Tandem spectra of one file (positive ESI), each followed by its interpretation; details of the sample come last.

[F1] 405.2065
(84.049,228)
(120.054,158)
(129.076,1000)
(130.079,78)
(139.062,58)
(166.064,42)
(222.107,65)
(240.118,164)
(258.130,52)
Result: Probably not a sample metabolite as such: magnesium adduct ion, MgC14H34N2O8Na+. Retention 2.0 min.

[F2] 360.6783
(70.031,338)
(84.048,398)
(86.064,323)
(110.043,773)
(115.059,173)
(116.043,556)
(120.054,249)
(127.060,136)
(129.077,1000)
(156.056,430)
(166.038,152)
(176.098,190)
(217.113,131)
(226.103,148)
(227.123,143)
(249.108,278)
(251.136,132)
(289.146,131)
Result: Unassigned. Retention 2.1 min.

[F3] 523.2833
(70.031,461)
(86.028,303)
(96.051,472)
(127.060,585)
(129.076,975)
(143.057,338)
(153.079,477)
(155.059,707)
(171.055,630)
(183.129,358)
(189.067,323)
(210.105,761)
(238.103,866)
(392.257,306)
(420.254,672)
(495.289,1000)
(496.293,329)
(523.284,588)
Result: No confident match or formula. Retention 2.2 min.

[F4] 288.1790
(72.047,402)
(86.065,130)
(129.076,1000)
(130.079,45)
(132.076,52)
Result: Probably not a sample metabolite as such: magnesium adduct ion, MgC13H28O5+. Retention 2.2 min.

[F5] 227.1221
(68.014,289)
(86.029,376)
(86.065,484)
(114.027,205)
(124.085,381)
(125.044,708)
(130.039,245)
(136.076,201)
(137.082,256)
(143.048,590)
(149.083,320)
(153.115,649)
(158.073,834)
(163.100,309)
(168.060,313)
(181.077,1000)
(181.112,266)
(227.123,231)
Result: Fragments with one fitting formula: 136.076 C8H10NO+. Retention 2.3 min.

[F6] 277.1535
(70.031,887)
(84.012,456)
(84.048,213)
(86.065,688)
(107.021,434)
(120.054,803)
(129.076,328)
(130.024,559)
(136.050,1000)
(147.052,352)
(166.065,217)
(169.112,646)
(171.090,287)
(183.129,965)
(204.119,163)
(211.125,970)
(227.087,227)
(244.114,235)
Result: No annotation. Retention 2.6 min.

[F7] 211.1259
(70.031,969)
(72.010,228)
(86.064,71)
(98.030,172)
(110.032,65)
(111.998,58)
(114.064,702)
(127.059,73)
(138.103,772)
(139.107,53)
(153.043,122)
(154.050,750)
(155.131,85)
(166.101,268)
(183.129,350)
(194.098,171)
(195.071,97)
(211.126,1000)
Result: Mass differences fit NH3 to 194.098. Retention 2.7 min.

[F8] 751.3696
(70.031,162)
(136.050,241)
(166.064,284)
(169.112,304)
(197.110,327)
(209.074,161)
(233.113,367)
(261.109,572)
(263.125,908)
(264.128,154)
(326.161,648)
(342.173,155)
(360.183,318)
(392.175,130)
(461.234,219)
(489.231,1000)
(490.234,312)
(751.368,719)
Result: Tentative composition C38H51N6O10+. The call may need more than this one scan. Retention 3.1 min.
Structure candidates for C38H50N6O10 [M+H]+, most likely first: 35% CC(C)C(NC(=O)C1CCCN1C(=O)C(N)Cc1ccc(O)cc1)C(=O)NC(CCC(=O)O)C(=O)N1CCCC1C(=O)NC(Cc1ccccc1)C(=O)O; 65% something else
Annotated peaks: 136.050 C6H6N3O+; 166.064 C12H8N+; 233.113 C9H17N2O5+; 261.109 C11H13N6O2+; 263.125 C11H15N6O2+; 360.183 C23H24N2O2+•; 392.175 C26H22N3O+; 461.234 C18H33N6O8+; 489.231 C19H33N6O9+; 751.368 C38H51N6O10+ precursor

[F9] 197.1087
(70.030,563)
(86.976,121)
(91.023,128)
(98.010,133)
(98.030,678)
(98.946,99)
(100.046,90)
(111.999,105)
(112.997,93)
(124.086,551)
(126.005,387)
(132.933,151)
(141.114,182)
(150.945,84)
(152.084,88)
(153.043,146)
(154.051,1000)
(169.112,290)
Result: Mass differences fit CO to 169.112. Retention 4.0 min.

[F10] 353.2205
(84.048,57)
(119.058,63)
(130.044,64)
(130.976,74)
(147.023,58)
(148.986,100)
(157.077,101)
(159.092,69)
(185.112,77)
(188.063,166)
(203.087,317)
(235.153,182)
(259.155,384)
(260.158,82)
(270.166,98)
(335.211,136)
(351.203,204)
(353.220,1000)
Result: Fragments with one fitting formula: 159.092 C10H11N2+. Retention 4.1 min.

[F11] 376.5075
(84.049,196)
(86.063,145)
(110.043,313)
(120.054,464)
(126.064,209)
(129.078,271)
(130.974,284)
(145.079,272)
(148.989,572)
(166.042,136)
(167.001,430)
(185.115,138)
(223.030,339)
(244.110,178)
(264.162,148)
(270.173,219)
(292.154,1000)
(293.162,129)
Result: Likely inorganic or metal-containing ion. A better scan would help confirm this. Retention 4.4 min.

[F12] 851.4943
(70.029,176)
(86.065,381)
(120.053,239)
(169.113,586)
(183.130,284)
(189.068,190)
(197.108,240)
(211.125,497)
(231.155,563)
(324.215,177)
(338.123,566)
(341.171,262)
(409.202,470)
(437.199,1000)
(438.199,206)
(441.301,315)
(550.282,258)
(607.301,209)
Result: Fragments with one fitting formula: 70.029 C3H4NO+. Retention 4.4 min.

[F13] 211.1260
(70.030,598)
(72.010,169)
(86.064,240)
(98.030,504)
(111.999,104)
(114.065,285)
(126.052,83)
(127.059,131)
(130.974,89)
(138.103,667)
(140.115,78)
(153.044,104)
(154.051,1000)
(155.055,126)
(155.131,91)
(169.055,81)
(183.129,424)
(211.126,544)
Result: No confident match or formula. Retention 4.6 min.

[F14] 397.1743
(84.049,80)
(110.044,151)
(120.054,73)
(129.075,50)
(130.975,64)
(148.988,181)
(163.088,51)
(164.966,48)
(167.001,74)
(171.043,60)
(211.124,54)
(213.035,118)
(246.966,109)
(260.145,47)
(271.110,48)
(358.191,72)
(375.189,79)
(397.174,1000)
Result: Tentative composition C20H26N2NaO5+. A better scan would help confirm this. Retention 4.6 min.

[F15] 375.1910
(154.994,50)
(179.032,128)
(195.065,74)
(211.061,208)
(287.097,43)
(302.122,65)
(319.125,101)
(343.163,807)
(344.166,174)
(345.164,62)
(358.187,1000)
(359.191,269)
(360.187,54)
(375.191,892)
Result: Tentative composition C20H27N2O5+. Another ion of the same compound would help confirm this. Retention 4.7 min.

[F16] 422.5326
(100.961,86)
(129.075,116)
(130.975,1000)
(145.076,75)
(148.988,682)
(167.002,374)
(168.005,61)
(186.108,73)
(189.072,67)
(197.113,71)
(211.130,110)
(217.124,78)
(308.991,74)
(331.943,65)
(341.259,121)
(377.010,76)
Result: Likely inorganic or metal-containing ion. Retention 5.0 min.

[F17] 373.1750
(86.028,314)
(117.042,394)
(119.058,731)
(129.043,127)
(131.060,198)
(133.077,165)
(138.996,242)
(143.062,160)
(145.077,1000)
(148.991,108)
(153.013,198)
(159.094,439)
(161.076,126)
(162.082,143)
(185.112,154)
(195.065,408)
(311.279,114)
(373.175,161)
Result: Tentative composition C20H25N2O5+. Another ion of the same compound would help confirm this. Retention 5.7 min.
Annotated peaks: 131.060 C8H7N2+; 133.077 C8H9N2+; 145.077 C9H9N2+; 195.065 C10H11O4+; 373.175 C20H25N2O5+ precursor

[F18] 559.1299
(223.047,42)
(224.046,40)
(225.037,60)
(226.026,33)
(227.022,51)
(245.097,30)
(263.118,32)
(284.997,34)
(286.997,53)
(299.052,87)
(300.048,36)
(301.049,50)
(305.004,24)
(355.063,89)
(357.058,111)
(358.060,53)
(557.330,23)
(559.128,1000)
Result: Tentative composition C26H25ClN6NaO3S+. A better scan would help confirm this. Retention 6.2 min.
Structure candidates for C26H25ClN6O3S [M+Na]+, most likely first: 8% N#CCCN(C1CCCC1)S(=O)(=O)c1ccc(Nc2ncc3c(n2)-c2ccc(Cl)cc2NC(=O)C3)cc1; 3% [C-]#[N+]CCN(C1CCCC1)S(=O)(=O)c1ccc(Nc2ncc3c(n2)-c2ccc(Cl)cc2NC(=O)C3)cc1; 89% something else
Annotated peaks: 225.037 C14H9OS+; 245.097 C13H18NaOS+; 300.048 C19H10NOS+; 559.128 C26H25ClN6NaO3S+ precursor

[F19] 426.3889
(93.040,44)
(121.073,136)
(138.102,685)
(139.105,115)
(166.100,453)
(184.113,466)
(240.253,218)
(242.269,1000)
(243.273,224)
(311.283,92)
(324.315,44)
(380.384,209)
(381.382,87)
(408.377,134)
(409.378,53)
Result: Mass differences fit H2O to 408.377, CH2O2 to 380.384. Fragments with one fitting formula: 138.102 C7H12N3+. Retention 6.4 min.

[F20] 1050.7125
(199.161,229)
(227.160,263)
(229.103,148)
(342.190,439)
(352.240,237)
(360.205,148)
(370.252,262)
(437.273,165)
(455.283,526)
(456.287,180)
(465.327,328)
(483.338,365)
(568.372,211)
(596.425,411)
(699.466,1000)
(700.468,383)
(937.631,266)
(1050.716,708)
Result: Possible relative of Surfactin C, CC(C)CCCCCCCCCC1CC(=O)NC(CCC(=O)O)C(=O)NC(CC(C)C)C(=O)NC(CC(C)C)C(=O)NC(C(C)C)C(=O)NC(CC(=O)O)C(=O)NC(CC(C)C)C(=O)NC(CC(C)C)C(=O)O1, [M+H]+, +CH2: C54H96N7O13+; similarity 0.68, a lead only. Retention 6.5 min.

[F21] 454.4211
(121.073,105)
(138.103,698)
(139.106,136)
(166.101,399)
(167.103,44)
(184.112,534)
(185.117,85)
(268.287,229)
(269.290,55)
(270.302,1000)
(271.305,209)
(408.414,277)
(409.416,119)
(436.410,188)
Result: Mass differences fit H2O to 436.410, CH2O2 to 408.414. Fragments with one fitting formula: 138.103 C7H12N3+. Retention 6.8 min.

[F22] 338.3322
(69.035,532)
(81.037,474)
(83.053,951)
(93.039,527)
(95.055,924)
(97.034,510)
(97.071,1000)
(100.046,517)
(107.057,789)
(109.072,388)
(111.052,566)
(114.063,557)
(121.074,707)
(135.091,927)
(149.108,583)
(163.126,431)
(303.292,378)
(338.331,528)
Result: Fragments with one fitting formula: 135.091 C8H11N2+. Retention 6.8 min.

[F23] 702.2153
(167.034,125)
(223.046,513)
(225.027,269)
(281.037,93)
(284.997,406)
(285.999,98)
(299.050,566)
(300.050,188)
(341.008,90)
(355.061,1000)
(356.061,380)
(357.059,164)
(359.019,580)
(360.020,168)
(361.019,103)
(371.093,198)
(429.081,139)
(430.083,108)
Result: Ranked ion formulas (unconfirmed): C32H36N3O15+ (93% of fragment height). Retention 6.9 min.

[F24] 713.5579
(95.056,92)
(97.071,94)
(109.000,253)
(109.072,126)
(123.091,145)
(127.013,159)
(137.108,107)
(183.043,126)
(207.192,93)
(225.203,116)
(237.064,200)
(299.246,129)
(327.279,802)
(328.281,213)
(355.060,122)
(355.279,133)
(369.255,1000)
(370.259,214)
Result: Fragments with one fitting formula: 137.108 C8H13N2+, 123.091 C7H11N2+. Retention 7.5 min.

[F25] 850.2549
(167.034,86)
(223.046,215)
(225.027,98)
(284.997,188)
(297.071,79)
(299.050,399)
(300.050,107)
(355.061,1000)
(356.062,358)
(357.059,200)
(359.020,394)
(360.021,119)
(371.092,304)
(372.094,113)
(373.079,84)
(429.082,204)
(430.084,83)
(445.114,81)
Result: Tentative composition C42H44NO18+. Another ion of the same compound would help confirm this. Retention 7.6 min.
Annotated peaks: 167.034 C8H7O4+; 284.997 C6H7NO12+•; 300.050 C15H10NO6+; 371.092 C23H15O5+; 429.082 C21H17O10+; 445.114 C22H21O10+

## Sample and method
Species named by the depositors: Skin microbe isolates
Acquired on: impact HD
Run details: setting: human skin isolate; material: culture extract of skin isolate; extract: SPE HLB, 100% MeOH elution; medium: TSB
Data set: Human Skin Microbiome Isolates
